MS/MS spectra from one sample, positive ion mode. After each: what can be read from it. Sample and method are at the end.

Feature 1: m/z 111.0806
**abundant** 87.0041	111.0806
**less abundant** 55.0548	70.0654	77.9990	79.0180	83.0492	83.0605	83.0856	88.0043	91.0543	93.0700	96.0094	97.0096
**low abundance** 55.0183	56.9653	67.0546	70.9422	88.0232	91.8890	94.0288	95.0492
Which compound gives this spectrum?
Neutral losses: H2O to 93.0700, C2H4 to 83.0492. Small ions: 95.0492 C6H7O+, 93.0700 C7H9+, 83.0856 C6H11+, 83.0605 C4H7N2+, 83.0492 C5H7O+, 70.0654 C4H8N+, 67.0546 C5H7+, 55.0548 C4H7+, 55.0183 C3H3O+. Commonly read as 70.0654 (proline immonium), though other structures fit. No formula scored well. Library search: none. Eluted at 2.4 min.

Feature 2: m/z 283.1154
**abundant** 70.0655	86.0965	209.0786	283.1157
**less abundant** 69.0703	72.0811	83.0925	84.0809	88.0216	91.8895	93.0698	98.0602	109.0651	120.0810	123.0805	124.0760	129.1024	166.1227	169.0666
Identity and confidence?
Small ions: 129.1024 C6H13N2O+, 124.0760 C7H10NO+, 123.0805 C8H11O+, 120.0810 C8H10N+, 109.0651 C7H9O+, 98.0602 C5H8NO+, 93.0698 C7H9+, 86.0965 C5H12N+, 84.0809 C5H10N+, 72.0811 C4H10N+, 70.0655 C4H8N+, 69.0703 C5H9+. Commonly read as 120.0810 (phenylalanine immonium), 86.0965 (leucine or isoleucine immonium), 84.0809 (lysine or pipecolate immonium), though other structures fit. No formula scored well. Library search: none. Eluted at 2.5 min.

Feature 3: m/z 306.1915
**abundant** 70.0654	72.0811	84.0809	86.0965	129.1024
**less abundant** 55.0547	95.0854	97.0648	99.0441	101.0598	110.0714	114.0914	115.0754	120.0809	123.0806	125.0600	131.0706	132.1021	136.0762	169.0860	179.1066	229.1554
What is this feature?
Small ions: 132.1021 C6H14NO2+, 131.0706 C6H11O3+, 129.1024 C6H13N2O+, 115.0754 C6H11O2+, 114.0914 C6H12NO+, 110.0714 C5H8N3+, 101.0598 C5H9O2+, 95.0854 C7H11+, 86.0965 C5H12N+, 84.0809 C5H10N+, 72.0811 C4H10N+, 70.0654 C4H8N+, 55.0547 C4H7+. Commonly read as 86.0965 (leucine or isoleucine immonium), 84.0809 (lysine or pipecolate immonium), 70.0654 (proline immonium), though other structures fit. No formula scored well. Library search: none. Eluted at 2.5 min.

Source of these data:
Species: Clostridium sordelli
Instrument: Q Exactive
Preparation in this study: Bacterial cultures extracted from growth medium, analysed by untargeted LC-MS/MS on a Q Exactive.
This injection: material: bacterial culture; treatment: bile acids added; strain: G001950115 | Paraclostridium sordellii A032; time: 72 h
Project: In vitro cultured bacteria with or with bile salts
Keywords: Bile acids, Mono-culture
MassIVE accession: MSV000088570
